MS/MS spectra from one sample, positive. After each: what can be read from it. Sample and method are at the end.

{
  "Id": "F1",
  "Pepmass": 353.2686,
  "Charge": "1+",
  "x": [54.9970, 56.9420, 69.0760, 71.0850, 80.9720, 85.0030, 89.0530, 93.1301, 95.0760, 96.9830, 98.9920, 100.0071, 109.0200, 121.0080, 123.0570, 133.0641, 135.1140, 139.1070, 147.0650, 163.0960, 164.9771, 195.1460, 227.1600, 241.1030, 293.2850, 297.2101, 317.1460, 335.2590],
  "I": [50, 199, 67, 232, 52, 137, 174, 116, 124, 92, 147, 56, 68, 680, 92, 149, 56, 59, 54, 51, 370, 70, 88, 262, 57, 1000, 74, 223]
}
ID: No annotation. tR 928 s.

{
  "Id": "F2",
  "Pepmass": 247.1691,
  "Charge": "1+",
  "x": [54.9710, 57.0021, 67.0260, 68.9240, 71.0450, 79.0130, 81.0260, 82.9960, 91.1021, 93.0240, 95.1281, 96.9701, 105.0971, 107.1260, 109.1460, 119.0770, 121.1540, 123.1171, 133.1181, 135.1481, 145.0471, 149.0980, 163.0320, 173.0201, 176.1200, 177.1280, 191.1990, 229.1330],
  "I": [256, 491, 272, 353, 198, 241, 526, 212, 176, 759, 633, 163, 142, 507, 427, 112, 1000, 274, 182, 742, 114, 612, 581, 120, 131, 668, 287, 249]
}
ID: No annotation. tR 928 s.

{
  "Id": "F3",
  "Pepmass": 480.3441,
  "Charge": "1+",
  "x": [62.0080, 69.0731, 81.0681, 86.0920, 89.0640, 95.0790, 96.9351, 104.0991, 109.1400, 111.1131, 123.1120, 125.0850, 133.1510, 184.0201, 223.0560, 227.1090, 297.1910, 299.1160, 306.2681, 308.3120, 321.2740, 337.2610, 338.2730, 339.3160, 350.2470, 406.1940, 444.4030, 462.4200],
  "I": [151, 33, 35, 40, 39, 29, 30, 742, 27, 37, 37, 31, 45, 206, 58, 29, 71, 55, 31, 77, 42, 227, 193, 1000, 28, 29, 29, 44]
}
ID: Tentative composition C24H51NO6P+. This scan alone may not settle the call. tR 927 s.

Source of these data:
Species: Homo sapiens
MS platform: Orbitrap Eclipse
Run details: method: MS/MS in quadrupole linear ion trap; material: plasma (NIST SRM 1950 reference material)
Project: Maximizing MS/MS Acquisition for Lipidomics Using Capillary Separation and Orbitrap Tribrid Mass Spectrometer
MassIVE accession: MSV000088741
